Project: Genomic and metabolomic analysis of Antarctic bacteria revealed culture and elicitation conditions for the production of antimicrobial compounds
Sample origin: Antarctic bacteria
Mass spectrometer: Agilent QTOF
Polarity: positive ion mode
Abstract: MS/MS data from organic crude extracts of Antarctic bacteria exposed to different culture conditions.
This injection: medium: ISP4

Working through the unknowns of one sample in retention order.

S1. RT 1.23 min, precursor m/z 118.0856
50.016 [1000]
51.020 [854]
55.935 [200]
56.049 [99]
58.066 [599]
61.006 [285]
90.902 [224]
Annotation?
Peaks explained: 58.066 C3H8N+, 56.049 C3H6N+. Best ion formula, uncertain: C5H12NO2+. Confidence 0.67.

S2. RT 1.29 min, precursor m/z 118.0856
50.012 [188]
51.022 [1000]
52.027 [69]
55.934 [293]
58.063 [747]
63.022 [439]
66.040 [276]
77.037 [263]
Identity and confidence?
The ion is C5H12NO2+. A better scan would help confirm this. Confidence 0.97.

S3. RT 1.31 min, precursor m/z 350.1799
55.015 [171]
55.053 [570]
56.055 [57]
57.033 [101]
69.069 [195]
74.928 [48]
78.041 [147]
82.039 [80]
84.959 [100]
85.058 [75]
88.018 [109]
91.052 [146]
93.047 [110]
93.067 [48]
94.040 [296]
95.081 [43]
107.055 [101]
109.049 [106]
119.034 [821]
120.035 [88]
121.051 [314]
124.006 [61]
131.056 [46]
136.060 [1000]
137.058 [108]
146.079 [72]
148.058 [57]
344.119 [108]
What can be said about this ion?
Fragment formulas: 94.040 C4H4N3+, 91.052 C7H7+, 69.069 C5H9+, 55.053 C4H7+. C16H24N5O4+; most likely C16H23N5O4 as [M+H]+. No structure assigned. Confidence 0.84.

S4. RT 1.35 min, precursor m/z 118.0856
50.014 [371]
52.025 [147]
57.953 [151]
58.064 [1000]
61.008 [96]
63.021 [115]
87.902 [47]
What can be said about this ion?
Mass differences fit C2H4O2 to 58.064. Best ion formula, uncertain: C5H12NO2+. Confidence 0.52.

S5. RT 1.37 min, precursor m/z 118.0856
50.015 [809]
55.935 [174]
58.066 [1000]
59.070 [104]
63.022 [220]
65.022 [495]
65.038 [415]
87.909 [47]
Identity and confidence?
Mass differences fit C2H4O2 to 58.066. Peaks explained: 65.038 C5H5+, 58.066 C3H8N+. Best ion formula, uncertain: C5H12NO2+. Class: Carboxylic acids and derivatives. Confidence 0.73.

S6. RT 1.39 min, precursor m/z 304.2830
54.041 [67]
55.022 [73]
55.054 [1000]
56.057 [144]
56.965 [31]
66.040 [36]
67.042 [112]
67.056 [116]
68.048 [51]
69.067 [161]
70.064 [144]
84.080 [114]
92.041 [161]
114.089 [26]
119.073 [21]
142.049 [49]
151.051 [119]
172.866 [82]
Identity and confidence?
Best ion formula, uncertain: C17H38NO3+. Confidence 0.70.

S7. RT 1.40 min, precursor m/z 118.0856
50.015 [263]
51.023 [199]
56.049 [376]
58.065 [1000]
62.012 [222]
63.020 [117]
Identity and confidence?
Mass differences fit C2H4O2 to 58.065. Best ion formula, uncertain: C5H12NO2+. Confidence 0.60.

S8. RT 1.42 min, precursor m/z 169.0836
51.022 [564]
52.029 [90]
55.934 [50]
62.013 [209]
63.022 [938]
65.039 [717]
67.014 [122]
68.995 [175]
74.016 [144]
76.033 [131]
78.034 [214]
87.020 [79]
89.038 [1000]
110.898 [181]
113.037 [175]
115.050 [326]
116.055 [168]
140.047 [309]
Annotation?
C9H13O3+; most likely C9H12O3 as [M+H]+. No structure assigned. A better scan would help confirm this. Confidence 0.73.

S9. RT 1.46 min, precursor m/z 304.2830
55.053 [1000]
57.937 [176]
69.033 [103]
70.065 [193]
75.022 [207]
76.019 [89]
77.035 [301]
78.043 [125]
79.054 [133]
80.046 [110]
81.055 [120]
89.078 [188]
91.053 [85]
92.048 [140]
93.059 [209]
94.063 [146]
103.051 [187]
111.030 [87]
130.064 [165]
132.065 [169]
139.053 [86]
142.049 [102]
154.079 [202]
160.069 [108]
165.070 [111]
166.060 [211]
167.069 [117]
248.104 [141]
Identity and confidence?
Best ion formula, uncertain: C17H38NO3+. A better scan would help confirm this.

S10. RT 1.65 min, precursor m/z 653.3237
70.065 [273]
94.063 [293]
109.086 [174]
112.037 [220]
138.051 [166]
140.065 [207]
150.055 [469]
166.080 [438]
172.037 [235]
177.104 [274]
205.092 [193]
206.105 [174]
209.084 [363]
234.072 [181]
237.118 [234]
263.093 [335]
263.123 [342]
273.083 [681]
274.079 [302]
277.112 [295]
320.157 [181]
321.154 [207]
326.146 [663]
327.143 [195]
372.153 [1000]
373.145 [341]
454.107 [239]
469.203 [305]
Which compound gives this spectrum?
[M+Na]+ of C31H46N6O8; a weak lead is Cc1ccc(C(=O)NC2C(=O)NC(C(C)C)C(=O)N3CCCC3C(=O)N(C)CC(=O)N(C)C(C(C)C)C(=O)OC2C)c(N)c1O or something close to it. A better scan would help confirm this. Confidence 0.63.
Structure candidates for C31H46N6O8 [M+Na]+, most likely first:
- Cc1ccc(C(=O)NC2C(=O)NC(C(C)C)C(=O)N3CCCC3C(=O)N(C)CC(=O)N(C)C(C(C)C)C(=O)OC2C)c(N)c1O: 63%
- not listed: 37%

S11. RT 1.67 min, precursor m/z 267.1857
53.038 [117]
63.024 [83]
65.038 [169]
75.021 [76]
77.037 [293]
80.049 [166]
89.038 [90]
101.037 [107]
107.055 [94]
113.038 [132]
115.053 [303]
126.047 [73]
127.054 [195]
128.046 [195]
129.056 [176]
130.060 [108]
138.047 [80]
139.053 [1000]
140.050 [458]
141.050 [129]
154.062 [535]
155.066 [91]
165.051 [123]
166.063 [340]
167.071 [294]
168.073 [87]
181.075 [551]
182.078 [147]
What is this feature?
Reads as calcium adduct ion (CaC14H29NO+). Confidence 0.55.

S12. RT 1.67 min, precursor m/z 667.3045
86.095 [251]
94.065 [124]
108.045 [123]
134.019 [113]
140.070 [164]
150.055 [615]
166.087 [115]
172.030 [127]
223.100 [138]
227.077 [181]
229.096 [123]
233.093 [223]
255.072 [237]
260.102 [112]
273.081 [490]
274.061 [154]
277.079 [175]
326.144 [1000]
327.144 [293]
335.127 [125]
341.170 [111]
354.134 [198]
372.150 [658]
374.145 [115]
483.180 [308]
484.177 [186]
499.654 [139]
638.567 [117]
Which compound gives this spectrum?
By mass alone: 94.065 C6H8N+, 86.095 C5H12N+. Often a marker: 86.095 (leucine or isoleucine immonium); isomers are possible.

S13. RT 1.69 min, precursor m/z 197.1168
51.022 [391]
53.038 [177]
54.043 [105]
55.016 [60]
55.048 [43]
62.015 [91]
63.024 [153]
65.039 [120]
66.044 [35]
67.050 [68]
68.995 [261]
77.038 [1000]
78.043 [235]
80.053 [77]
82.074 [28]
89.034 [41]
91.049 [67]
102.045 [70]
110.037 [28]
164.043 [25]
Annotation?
Fragments: 77.038 C6H5+, 51.022 C4H3+. C11H17O3+; most likely C11H16O3 as [M+H]+. No structure assigned. Confidence 0.80.

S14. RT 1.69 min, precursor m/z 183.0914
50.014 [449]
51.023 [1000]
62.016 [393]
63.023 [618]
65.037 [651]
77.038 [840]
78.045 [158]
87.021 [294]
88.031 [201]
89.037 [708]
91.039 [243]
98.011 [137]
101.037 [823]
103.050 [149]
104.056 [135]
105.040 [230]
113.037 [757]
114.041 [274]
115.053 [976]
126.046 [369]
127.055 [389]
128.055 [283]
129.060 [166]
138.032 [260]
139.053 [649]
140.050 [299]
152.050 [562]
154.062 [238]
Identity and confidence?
Mass differences fit CH5N to 152.050. The ion is C12H11N2+. A better scan would help confirm this. Confidence 0.98.

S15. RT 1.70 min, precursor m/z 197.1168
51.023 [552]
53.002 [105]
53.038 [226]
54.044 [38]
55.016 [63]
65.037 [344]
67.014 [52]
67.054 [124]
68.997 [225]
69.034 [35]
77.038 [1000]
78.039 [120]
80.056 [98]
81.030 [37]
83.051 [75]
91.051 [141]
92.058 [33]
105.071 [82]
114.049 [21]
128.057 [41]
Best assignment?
Assigned ions: 77.038 C6H5+, 65.037 C5H5+, 51.023 C4H3+. C11H17O3+; most likely C11H16O3 as [M+H]+. No structure assigned. Confidence 0.81.

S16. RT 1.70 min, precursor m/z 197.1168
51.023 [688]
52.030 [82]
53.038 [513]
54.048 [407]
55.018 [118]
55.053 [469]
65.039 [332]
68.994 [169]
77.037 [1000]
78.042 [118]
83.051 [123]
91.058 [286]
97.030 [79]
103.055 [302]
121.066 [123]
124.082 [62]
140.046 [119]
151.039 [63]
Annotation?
C11H17O3+; most likely C11H16O3 as [M+H]+. No structure assigned. Confidence 0.79.

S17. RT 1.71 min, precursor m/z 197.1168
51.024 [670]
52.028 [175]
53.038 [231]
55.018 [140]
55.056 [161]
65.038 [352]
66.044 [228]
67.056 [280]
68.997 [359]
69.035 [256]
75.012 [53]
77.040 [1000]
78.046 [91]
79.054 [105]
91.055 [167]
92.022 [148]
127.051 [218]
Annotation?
C11H17O3+; most likely C11H16O3 as [M+H]+. No structure assigned. Confidence 0.81.

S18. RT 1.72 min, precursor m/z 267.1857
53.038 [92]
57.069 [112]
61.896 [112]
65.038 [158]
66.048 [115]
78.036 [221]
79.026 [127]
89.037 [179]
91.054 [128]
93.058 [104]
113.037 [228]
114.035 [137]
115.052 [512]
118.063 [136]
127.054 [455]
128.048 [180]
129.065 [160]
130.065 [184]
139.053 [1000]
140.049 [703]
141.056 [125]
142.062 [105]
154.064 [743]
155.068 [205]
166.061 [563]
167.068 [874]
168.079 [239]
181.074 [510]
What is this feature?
Reads as calcium adduct ion (CaC14H29NO+). Confidence 0.55.

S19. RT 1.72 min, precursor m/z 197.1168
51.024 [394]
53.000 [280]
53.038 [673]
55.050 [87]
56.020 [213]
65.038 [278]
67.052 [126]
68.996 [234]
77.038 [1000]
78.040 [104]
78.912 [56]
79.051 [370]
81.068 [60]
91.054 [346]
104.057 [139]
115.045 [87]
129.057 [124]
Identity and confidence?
C11H17O3+; most likely C11H16O3 as [M+H]+. No structure assigned. Confidence 0.80.
